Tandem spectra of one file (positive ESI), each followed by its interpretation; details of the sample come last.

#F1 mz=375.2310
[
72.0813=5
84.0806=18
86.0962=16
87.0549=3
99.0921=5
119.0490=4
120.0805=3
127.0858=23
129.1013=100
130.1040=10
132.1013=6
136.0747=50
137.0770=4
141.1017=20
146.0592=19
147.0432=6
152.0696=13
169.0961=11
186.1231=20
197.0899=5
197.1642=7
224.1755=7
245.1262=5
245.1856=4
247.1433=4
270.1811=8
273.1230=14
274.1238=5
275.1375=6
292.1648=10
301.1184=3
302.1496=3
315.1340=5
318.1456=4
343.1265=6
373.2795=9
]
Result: Fragments with one fitting formula: 99.0921 C5H11N2+, 86.0962 C5H12N+, 84.0806 C5H10N+. Candidate ion formulas, none certain: C18H35N2O4S+ (score 0.44, explains 82%). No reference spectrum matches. Elutes at 200 s.

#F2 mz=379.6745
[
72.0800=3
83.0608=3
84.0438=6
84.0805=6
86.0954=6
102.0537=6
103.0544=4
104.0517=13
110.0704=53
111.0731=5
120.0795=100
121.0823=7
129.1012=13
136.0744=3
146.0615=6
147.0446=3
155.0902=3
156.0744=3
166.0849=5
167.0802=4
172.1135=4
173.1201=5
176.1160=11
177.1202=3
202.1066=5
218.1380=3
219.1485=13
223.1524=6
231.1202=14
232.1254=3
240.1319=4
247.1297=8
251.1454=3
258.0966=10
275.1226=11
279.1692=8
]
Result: Fragments with one fitting formula: 102.0537 C4H8NO2+, 86.0954 C5H12N+, 84.0805 C5H10N+. No formula scored well. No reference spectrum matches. Elutes at 206 s.

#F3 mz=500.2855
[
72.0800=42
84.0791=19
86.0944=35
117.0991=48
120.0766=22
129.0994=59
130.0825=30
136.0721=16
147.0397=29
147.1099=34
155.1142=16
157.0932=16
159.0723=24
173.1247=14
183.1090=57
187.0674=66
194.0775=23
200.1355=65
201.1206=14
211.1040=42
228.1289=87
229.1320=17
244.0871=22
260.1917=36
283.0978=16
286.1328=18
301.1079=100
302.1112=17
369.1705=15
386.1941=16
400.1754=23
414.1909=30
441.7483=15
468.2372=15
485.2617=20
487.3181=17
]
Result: Fragments with one fitting formula: 86.0944 C5H12N+, 84.0791 C5H10N+, 72.0800 C4H10N+. No formula scored well. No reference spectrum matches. Elutes at 189 s.

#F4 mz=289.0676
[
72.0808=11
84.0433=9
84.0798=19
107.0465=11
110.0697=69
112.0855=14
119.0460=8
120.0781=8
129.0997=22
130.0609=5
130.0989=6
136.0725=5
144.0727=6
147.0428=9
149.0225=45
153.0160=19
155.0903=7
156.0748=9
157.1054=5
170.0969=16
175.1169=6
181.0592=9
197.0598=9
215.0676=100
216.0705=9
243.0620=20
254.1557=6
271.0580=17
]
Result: Losses from the precursor: H2O to 271.0580, CH2O2 to 243.0620, C2H2O3 to 215.0676. Fragments with one fitting formula: 84.0798 C5H10N+, 72.0808 C4H10N+. No formula scored well. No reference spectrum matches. Elutes at 162 s.

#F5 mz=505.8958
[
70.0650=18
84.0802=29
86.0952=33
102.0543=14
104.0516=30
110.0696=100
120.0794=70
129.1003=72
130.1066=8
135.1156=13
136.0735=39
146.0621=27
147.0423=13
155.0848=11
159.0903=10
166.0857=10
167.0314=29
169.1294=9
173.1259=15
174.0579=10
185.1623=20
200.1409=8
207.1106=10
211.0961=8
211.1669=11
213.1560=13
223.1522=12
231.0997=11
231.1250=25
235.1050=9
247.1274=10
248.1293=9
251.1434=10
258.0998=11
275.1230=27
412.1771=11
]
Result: Fragments with one fitting formula: 86.0952 C5H12N+, 84.0802 C5H10N+, 70.0650 C4H8N+. No formula scored well. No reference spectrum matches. Elutes at 209 s.

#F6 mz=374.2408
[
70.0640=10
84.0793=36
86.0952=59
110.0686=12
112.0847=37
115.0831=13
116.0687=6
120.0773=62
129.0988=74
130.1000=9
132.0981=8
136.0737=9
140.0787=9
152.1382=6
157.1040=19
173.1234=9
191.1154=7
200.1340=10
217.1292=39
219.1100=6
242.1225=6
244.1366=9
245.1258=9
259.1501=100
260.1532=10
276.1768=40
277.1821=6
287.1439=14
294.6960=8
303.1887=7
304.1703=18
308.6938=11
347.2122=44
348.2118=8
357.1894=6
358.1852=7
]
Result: Fragments with one fitting formula: 86.0952 C5H12N+, 84.0793 C5H10N+, 70.0640 C4H8N+. No formula scored well. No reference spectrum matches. Elutes at 185 s.

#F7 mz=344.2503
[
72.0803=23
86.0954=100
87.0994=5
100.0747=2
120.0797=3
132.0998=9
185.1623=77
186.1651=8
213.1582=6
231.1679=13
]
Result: Tentatively Val-Leu-Ile, CCC(C)C(NC(=O)C(CC(C)C)NC(=O)C(N)C(C)C)C(=O)O or a related isomer (C17H33N3O4, [M+H]+). Elutes at 198 s.
Chance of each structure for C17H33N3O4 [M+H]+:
- Val-Ile-Ile, CCC(C)C(NC(=O)C(NC(=O)C(N)C(C)C)C(C)CC)C(=O)O (6%)
- Val-Ile-Leu, CCC(C)C(NC(=O)C(N)C(C)C)C(=O)NC(CC(C)C)C(=O)O (4%)
- Val-Leu-Ile, CCC(C)C(NC(=O)C(CC(C)C)NC(=O)C(N)C(C)C)C(=O)O (3%)
- something else (87%)

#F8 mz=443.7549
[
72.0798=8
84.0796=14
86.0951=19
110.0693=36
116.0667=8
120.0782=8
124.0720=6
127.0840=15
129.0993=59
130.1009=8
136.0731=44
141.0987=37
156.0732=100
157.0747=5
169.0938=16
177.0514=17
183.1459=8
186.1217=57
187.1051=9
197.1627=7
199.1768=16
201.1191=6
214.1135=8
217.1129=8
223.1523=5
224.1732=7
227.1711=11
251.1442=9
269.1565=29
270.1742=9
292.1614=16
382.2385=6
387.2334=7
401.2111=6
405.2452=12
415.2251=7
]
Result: Fragments with one fitting formula: 86.0951 C5H12N+, 84.0796 C5H10N+, 72.0798 C4H10N+. No formula scored well. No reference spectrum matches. Elutes at 176 s.

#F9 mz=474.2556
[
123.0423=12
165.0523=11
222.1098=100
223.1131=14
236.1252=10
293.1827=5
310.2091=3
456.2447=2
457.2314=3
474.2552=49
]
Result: [M+H]+ of C25H35N3O6, probably Di-dihydrocaffeoyl spermidine, O=C(CCc1ccc(O)c(O)c1)NCCCCNCCCNC(=O)CCc1ccc(O)c(O)c1. Elutes at 162 s.
Chance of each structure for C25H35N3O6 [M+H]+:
- Di-dihydrocaffeoyl spermidine, O=C(CCc1ccc(O)c(O)c1)NCCCCNCCCNC(=O)CCc1ccc(O)c(O)c1 (81%)
- NCCCCN(CCCNC(=O)CCc1ccc(O)c(O)c1)C(=O)CCc1ccc(O)c(O)c1 (6%)
- NCCCNCCCCN(C(=O)CCc1ccc(O)c(O)c1)C(=O)CCc1ccc(O)c(O)c1 (3%)
- NCCCN(CCCCNC(=O)CCc1ccc(O)c(O)c1)C(=O)CCc1ccc(O)c(O)c1 (3%)
- something else (7%)

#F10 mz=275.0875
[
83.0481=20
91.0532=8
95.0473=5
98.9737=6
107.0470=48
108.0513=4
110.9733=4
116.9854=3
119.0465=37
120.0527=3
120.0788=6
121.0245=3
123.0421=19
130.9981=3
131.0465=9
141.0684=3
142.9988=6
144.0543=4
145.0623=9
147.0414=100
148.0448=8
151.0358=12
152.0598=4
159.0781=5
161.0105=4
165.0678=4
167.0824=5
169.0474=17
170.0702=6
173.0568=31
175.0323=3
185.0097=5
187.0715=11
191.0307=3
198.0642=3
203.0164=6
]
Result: No formula scored well. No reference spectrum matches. Elutes at 175 s.

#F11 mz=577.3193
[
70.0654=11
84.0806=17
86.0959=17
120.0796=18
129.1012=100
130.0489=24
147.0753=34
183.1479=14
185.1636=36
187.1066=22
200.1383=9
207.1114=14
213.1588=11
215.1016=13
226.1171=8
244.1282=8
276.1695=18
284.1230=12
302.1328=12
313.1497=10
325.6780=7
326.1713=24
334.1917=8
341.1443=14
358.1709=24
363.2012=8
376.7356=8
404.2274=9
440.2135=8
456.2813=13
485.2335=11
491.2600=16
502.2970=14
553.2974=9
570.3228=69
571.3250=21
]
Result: Fragments with one fitting formula: 86.0959 C5H12N+, 84.0806 C5H10N+, 70.0654 C4H8N+. No formula scored well. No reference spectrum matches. Elutes at 203 s.

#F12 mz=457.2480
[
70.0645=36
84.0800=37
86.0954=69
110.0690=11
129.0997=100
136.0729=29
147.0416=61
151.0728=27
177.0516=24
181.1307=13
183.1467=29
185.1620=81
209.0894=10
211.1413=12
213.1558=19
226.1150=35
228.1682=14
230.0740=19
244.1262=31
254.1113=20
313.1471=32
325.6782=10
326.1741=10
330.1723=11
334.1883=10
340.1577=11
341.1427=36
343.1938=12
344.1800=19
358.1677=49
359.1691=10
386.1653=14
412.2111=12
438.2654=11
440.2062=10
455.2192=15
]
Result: Fragments with one fitting formula: 86.0954 C5H12N+, 84.0800 C5H10N+, 70.0645 C4H8N+. No formula scored well. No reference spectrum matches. Elutes at 167 s.

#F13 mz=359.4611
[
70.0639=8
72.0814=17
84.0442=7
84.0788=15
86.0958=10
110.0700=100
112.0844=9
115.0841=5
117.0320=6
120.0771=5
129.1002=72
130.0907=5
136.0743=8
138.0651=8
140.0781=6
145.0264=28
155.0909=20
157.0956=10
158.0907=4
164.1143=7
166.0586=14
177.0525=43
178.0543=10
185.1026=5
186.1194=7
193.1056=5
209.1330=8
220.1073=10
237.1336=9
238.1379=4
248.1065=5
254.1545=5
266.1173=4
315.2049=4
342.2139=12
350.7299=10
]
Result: Fragments with one fitting formula: 86.0958 C5H12N+, 72.0814 C4H10N+, 70.0639 C4H8N+. No formula scored well. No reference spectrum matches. Elutes at 160 s.

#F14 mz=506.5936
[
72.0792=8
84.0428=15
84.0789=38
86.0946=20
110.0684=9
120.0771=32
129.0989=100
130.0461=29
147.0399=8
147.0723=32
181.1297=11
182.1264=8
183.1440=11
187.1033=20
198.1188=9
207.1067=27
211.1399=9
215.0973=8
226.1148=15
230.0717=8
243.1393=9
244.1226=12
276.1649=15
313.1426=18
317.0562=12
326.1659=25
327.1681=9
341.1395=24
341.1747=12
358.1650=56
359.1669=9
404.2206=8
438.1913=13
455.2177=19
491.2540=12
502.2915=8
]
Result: Fragments with one fitting formula: 86.0946 C5H12N+, 84.0789 C5H10N+, 72.0792 C4H10N+. No formula scored well. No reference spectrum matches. Elutes at 195 s.

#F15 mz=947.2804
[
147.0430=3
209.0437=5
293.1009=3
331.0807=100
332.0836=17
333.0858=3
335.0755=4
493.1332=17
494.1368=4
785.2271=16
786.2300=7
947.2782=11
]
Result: Losses from the precursor: C6H10O5 to 785.2271. Tentatively Malvidin-3-(p-coumaroyl)-rutinoside-5-glucoside, COc1cc(-c2[o+]c3cc(O)cc(OC4OC(CO)C(O)C(O)C4O)c3cc2OC2OC(COC3OC(C)C(OC(=O)C=Cc4ccc(O)cc4)C(O)C3O)C(O)C(O)C2O)cc(OC)c1O or a related isomer (C44H51O23, [M]+). Elutes at 201 s.
Chance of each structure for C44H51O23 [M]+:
- Malvidin-3-(p-coumaroyl)-rutinoside-5-glucoside, COc1cc(-c2[o+]c3cc(O)cc(OC4OC(CO)C(O)C(O)C4O)c3cc2OC2OC(COC3OC(C)C(OC(=O)C=Cc4ccc(O)cc4)C(O)C3O)C(O)C(O)C2O)cc(OC)c1O (52%)
- COc1cc(-c2[o+]c3cc(O)cc(OC4OC(CO)C(O)C(O)C4O)c3cc2OC2OC(COC3OC(C)C(O)C(O)C3O)C(O)C(OC(=O)C=Cc3ccc(O)cc3)C2O)cc(OC)c1O (4%)
- something else (44%)

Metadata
Organism: Solanum tuberosum
Acquired on: maXis
Study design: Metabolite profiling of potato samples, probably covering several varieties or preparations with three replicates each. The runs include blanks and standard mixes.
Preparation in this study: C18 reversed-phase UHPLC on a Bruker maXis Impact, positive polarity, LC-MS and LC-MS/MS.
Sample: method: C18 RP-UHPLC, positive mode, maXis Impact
Project: Food potato 2018
Keywords: Food, potato
